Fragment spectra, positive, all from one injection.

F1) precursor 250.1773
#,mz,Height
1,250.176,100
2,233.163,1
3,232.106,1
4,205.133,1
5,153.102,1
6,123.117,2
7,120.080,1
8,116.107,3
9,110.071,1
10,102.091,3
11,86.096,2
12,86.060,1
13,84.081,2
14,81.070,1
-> Low-mass fragments fit 123.117 C9H15+, 116.107 C6H14NO+, 102.091 C5H12NO+, 86.096 C5H12N+, 86.060 C4H8NO+, 84.081 C5H10N+, 81.070 C6H9+. Often a marker: 86.096 (leucine or isoleucine immonium), 84.081 (lysine or pipecolate immonium); isomers are possible. Observed at 24 s.

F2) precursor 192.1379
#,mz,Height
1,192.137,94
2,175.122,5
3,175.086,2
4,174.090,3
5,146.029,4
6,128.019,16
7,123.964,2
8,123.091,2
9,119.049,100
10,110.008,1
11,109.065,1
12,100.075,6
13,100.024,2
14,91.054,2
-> Ion formula probably C12H18NO+. The call may need more than this one scan. (p = 0.51). Observed at 28 s.
Annotated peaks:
  m/z 100.075 C5H10NO+ (loss of C7H8)
  m/z 119.049 C8H7O+ (loss of C4H11N)
  m/z 192.137 C12H18NO+ precursor

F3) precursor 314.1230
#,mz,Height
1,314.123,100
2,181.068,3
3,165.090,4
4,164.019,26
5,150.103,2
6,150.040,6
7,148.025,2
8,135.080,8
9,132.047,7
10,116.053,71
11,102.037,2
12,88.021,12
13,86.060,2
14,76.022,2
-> Ranked ion formulas (unconfirmed): C15H24NO2S2+ 0.75. The first would be C15H23NO2S2 as [M+H]+. Assuming C15H24NO2S2+: assigned ions: 181.068 C10H13OS+, 165.090 C10H13O2+, 164.019 C5H10NOS2+, 150.040 C5H12NS2+, 135.080 C9H11O+, 132.047 C5H10NOS+, 116.053 C5H10NS+, 88.021 C3H6NS+. Observed at 29 s.

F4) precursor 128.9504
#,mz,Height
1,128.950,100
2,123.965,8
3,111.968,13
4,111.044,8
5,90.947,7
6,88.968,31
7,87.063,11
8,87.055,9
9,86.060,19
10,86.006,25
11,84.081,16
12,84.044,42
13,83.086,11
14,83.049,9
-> Not annotated. Observed at 108 s.

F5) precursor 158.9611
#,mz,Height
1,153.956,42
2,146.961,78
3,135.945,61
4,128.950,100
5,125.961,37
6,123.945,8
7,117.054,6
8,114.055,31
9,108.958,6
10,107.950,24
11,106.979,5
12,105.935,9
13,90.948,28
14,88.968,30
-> Likely inorganic or metal-containing ion. (p = 0.80). Observed at 151 s.

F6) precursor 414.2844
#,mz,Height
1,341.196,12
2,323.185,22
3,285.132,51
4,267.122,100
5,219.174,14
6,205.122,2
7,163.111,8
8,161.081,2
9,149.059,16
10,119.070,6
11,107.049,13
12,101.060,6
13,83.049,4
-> Composition C22H40NO6+; not identified further. Much of the strong signal is not assigned to this ion. Observed at 191 s.

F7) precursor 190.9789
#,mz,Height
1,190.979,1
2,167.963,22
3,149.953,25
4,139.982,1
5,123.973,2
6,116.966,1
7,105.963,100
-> Likely inorganic or metal-containing ion. (p = 0.80). Observed at 209 s.

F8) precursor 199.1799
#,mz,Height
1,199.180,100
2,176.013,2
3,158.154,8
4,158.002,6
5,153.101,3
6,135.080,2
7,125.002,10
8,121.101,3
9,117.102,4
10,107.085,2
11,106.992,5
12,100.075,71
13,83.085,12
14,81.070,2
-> Ion C11H23N2O+, likely [M+H]+ of C11H22N2O; structure open. (p = 0.76). Observed at 222 s.
Annotated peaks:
  m/z 83.085 C6H11+
  m/z 100.075 C5H10NO+ (loss of C6H13N)
  m/z 117.102 C5H13N2O+ (loss of C6H10)
  m/z 158.154 C9H20NO+ (loss of C2H3N)
  m/z 199.180 C11H23N2O+ precursor

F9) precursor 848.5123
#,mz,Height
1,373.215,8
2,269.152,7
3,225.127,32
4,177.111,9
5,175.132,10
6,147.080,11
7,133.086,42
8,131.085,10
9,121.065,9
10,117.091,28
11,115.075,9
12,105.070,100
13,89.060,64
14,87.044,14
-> Ion C46H74NO13+, likely [M+NH4]+ of C46H70O13; structure open. (p = 0.70). Observed at 315 s.
Annotated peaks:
  m/z 87.044 C4H7O2+
  m/z 105.070 C8H9+
  m/z 115.075 C6H11O2+
  m/z 117.091 C6H13O2+
  m/z 121.065 C8H9O+
  m/z 131.085 C10H11+
  m/z 147.080 C10H11O+
  m/z 175.132 C9H19O3+
  m/z 225.127 C16H17O+
  m/z 269.152 C18H21O2+
  m/z 373.215 C26H29O2+
Ranked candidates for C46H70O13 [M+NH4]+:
  CC(OCCOCCOCCOCCOCCOCCOCCOCCOCCOCCOCCOCCOc1ccc(C(C)c2ccccc2)cc1)c1ccccc1 (in silico): 0.11
  none of these: 0.89

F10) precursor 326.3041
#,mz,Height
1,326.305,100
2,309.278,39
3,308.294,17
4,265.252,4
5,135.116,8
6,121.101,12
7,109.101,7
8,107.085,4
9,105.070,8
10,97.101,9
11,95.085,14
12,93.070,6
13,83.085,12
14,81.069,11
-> A weak lead: NAE 18:1, C20H39NO2, [M+H]+. (p = 0.52). Observed at 360 s.
Annotated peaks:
  m/z 81.069 C6H9+
  m/z 83.085 C6H11+
  m/z 93.070 C7H9+
  m/z 95.085 C7H11+
  m/z 97.101 C7H13+
  m/z 105.070 C8H9+
  m/z 107.085 C8H11+
  m/z 109.101 C8H13+
  m/z 121.101 C9H13+
  m/z 135.116 C10H15+
  m/z 265.252 C18H33O+ (loss of C2H7NO)
  m/z 308.294 C20H38NO+ (loss of H2O)
  m/z 309.278 C20H37O2+ (loss of NH3)
  m/z 326.305 C20H40NO2+ precursor

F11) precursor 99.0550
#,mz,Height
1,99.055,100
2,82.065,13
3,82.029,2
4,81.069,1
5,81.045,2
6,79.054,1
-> Ion C4H7N2O+, likely [M+H]+ of C4H6N2O; structure open. Observed at 410 s.

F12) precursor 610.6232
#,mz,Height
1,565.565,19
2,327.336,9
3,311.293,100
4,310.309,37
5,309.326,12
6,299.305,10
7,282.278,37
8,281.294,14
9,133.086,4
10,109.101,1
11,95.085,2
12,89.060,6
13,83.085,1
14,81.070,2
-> Losses from the precursor: C2H7N to 565.565. Ranked ion formulas (unconfirmed): C38H80N3O2+ 0.74. The first would be C38H79N3O2 as [M+H]+. Assuming C38H80N3O2+: fragment formulas: 565.565 C36H73N2O2+, 327.336 C20H43N2O+, 311.293 C20H39O2+, 310.309 C20H40NO+, 309.326 C20H41N2+, 299.305 C18H39N2O+, 282.278 C18H36NO+, 281.294 C18H37N2+. Observed at 428 s.

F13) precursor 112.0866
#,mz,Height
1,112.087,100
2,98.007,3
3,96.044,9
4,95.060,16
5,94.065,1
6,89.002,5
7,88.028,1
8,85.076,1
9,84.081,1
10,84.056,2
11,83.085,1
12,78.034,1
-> Ion C5H10N3+, likely [M+H]+ of C5H9N3; structure open. (p = 0.87). Observed at 454 s.
Annotated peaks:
  m/z 84.056 C3H6N3+ (loss of C2H4)
  m/z 85.076 C4H9N2+ (loss of HCN)
  m/z 95.060 C5H7N2+ (loss of NH3)
  m/z 112.087 C5H10N3+ precursor
Ranked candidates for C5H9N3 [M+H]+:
  5-imino-3,4-dihydro-2H-pyridin-6-amine, N=C1CCCN=C1N: 0.06
  2,5-dihydropyrrole-1-carboximidamide, N=C(N)N1CC=CC1: 0.04
  none of these: 0.90

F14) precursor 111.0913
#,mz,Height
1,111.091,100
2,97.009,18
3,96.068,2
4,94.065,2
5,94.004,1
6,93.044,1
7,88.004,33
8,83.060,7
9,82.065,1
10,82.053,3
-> Ion formula probably C6H11N2+. The call may need more than this one scan. Observed at 462 s.

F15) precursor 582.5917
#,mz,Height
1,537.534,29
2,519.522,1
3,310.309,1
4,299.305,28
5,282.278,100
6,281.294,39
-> [M+NH4]+ of C36H72N2O2; a weak lead is N-[2-(hexadecanoylamino)ethyl]octadecanamide, CCCCCCCCCCCCCCCCCC(=O)NCCNC(=O)CCCCCCCCCCCCCCC or something close to it. (p = 0.65). Observed at 468 s.
Annotated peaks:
  m/z 281.294 C18H37N2+
  m/z 282.278 C18H36NO+
  m/z 299.305 C18H39N2O+
  m/z 537.534 C34H69N2O2+ (loss of C2H7N)
Ranked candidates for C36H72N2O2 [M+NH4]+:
  N-[2-(hexadecanoylamino)ethyl]octadecanamide, CCCCCCCCCCCCCCCCCC(=O)NCCNC(=O)CCCCCCCCCCCCCCC: 0.65
  none of these: 0.35

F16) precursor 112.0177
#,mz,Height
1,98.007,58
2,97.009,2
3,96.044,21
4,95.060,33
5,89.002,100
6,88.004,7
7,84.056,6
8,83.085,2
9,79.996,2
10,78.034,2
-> Unassigned. Observed at 469 s.

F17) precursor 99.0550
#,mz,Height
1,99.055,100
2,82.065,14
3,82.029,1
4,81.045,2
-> Ion C4H7N2O+, likely [M+H]+ of C4H6N2O; structure open. Observed at 524 s.

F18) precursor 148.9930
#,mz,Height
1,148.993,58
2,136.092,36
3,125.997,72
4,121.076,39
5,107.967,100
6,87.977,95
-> Likely inorganic or metal-containing ion. A better scan would help confirm this. (p = 0.78). Observed at 526 s.

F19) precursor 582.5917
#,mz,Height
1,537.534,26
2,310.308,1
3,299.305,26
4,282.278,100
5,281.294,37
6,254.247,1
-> [M+NH4]+ of C36H72N2O2; a weak lead is N-[2-(hexadecanoylamino)ethyl]octadecanamide, CCCCCCCCCCCCCCCCCC(=O)NCCNC(=O)CCCCCCCCCCCCCCC or something close to it. (p = 0.65). Observed at 538 s.
Annotated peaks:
  m/z 281.294 C18H37N2+
  m/z 282.278 C18H36NO+
  m/z 299.305 C18H39N2O+
  m/z 537.534 C34H69N2O2+ (loss of C2H7N)
Ranked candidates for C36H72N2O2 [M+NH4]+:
  N-[2-(hexadecanoylamino)ethyl]octadecanamide, CCCCCCCCCCCCCCCCCC(=O)NCCNC(=O)CCCCCCCCCCCCCCC: 0.65
  none of these: 0.35

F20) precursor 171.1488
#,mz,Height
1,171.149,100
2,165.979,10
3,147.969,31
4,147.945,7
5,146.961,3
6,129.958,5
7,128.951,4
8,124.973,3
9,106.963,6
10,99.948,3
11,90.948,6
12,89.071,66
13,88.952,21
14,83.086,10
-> Ion C9H19N2O+, likely [M+H]+ of C9H18N2O; structure open. (p = 0.82). Observed at 595 s.
Annotated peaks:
  m/z 83.086 C6H11+ (loss of C3H8N2O)
  m/z 89.071 C3H9N2O+ (loss of C6H10)
  m/z 171.149 C9H19N2O+ precursor

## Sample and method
Organism or sample type: Homo sapiens
Mass spectrometer: Q Exactive
Preparation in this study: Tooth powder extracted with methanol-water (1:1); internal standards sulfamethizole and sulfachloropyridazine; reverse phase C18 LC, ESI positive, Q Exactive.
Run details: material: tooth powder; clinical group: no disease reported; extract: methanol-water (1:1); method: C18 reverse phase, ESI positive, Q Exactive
Data set: phase2 1000 teeth
